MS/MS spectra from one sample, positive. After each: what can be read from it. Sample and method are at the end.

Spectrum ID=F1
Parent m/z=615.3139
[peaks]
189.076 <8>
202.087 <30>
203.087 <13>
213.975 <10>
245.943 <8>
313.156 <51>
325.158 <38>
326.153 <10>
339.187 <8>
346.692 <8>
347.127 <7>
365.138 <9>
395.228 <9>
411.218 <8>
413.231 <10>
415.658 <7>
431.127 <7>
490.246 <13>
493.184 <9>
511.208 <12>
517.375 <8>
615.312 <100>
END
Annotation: Ion formula probably C33H44N4NaO6+. Elutes at 4.7 min.
Possible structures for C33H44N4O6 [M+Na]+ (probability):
Urobilinogen, CCC1=C(C)C(Cc2[nH]c(Cc3[nH]c(CC4NC(=O)C(C)=C4CC)c(C)c3CCC(=O)O)c(CCC(=O)O)c2C)NC1=O (0.47)
something else (0.53)

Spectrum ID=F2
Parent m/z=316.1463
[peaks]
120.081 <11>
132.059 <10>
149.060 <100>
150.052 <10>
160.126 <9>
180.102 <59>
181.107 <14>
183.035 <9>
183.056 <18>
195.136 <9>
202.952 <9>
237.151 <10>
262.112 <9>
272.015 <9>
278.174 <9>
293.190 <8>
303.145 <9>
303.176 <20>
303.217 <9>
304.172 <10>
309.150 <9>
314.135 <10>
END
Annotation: Low-mass fragments fit 120.081 C8H10N+. Elutes at 4.7 min.

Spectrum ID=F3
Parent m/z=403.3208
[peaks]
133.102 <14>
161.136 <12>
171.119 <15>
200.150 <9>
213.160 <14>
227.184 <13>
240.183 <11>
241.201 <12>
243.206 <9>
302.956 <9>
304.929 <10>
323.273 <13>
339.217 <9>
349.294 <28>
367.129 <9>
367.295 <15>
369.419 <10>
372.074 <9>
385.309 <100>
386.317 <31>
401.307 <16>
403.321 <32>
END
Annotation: Precursor loses H2O to 385.309. Ion formula probably C26H43O3+. Elutes at 4.4 min.
Possible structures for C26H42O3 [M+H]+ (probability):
CC(CCCC(C)(C)O)C1CCC2C(C=CC3=CC(O)CC(O)C3)=CCCC21C (0.15)
CC(CCCC(C)(C)O)C1CCC2C(=CC=C3CC(O)CCC3=O)CCCC21C (0.11)
something else (0.74)

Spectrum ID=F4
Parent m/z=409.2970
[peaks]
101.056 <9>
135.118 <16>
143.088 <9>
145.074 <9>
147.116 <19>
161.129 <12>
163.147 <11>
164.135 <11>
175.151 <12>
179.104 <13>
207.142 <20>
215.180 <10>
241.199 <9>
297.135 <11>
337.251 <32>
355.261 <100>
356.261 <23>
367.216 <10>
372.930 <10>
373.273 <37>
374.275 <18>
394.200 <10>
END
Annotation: Likely formula C24H40O5 ([M+H]+, ion C24H41O5+). Class: Steroids and steroid derivatives. Elutes at 4.4 min.
Possible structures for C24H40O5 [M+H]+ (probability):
cholic acid, CC(CCC(=O)O)C1CCC2C3C(O)CC4CC(O)CCC4(C)C3CC(O)C12C (0.20)
Muricholic acid, CC(CCC(=O)O)C1CCC2C3C(O)C(O)C4CC(O)CCC4(C)C3CCC12C (0.05)
something else (0.75)

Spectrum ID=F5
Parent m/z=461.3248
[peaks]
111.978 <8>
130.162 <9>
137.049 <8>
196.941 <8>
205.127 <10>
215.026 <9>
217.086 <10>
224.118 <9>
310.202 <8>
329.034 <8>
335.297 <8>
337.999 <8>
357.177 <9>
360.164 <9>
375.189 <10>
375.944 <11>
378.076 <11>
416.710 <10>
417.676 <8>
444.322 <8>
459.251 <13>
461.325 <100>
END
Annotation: Ion formula probably C28H45O5+. A better scan would help confirm this. Elutes at 4.5 min.

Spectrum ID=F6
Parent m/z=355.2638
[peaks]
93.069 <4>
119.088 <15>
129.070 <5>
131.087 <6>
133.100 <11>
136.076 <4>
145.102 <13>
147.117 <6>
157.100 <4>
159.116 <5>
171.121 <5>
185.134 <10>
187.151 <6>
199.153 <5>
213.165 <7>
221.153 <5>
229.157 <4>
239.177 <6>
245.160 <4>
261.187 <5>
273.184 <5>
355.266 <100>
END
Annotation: The ion is C24H35O2+. Elutes at 4.5 min.

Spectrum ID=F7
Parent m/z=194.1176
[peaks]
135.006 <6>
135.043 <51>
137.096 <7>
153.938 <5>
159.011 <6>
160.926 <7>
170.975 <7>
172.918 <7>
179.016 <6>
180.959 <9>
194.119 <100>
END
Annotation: Precursor loses C3H9N to 135.043. Ion formula probably C11H16NO2+. Elutes at 4.8 min.

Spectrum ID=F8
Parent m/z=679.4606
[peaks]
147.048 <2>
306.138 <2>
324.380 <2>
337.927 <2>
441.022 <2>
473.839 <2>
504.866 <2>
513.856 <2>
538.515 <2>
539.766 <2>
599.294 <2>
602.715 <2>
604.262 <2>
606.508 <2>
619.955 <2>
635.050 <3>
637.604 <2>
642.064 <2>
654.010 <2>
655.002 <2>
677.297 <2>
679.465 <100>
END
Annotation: Ion formula probably C33H68NaO12+. This ion alone may not settle the call. Elutes at 5.1 min.

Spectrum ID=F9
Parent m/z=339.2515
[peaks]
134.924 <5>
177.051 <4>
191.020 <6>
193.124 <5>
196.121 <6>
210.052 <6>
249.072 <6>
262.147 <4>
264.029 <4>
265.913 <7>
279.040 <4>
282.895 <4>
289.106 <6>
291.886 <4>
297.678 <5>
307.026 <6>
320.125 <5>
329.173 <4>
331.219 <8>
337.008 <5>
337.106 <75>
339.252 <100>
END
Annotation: Ion formula probably C18H36NaO4+. A better scan would help confirm this. Elutes at 4.7 min.

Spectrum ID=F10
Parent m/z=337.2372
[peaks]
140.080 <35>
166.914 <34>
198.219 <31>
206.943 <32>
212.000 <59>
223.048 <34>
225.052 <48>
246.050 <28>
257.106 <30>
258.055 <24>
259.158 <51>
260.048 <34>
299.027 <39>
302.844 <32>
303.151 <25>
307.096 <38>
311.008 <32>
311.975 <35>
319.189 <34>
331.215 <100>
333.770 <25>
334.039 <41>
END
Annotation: Ion formula probably C20H33O4+. A better scan would help confirm this. Elutes at 4.9 min.

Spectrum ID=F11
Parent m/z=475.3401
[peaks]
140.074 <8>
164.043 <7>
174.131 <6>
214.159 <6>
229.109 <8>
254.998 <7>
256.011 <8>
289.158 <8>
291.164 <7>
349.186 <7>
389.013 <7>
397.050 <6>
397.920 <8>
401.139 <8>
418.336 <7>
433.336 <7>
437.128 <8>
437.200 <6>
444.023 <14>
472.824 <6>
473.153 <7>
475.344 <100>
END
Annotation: Ion formula probably C29H47O5+. A better scan would help confirm this. Elutes at 4.6 min.

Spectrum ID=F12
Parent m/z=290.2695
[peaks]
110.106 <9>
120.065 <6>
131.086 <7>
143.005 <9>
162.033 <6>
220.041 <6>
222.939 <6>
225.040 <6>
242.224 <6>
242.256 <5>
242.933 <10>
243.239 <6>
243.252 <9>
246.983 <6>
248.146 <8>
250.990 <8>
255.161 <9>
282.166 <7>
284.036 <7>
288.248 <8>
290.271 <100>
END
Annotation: Ion formula probably C16H36NO3+. A better scan would help confirm this. Elutes at 4.7 min.

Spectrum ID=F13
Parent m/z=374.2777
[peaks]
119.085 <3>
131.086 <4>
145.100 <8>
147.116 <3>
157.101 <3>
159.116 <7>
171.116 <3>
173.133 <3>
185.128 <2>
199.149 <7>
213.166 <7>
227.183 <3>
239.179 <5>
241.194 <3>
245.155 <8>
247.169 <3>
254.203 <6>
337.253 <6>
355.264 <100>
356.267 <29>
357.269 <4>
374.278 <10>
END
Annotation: Formula candidates: C22H36N3O2+ (88% of fragment height). If right, neutral C22H35N3O2, [M+H]+. Elutes at 4.5 min.

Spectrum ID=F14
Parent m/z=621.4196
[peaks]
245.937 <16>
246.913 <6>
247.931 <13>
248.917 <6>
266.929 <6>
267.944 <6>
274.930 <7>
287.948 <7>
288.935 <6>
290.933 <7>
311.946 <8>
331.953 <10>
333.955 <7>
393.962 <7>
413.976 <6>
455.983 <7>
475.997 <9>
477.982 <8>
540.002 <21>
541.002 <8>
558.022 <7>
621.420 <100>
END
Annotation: The ion is C30H62NaO11+. This ion alone may not settle the call. Elutes at 4.9 min.

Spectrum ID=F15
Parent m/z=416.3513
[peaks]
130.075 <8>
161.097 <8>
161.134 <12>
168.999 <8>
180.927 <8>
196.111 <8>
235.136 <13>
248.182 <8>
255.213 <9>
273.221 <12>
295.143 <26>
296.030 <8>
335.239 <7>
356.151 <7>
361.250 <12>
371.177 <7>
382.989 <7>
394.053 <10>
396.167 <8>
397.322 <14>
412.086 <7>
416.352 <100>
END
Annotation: Ion formula probably C27H46NO2+. A better scan would help confirm this. Elutes at 4.4 min.

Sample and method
Source: Homo sapiens
Instrument: impact
Time: day 24
Extract: ethanol-water (9:1)
Material: feces
Clinical group: healthy
Method: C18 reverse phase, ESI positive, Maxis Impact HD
Title: Malawi Legume Study
Repository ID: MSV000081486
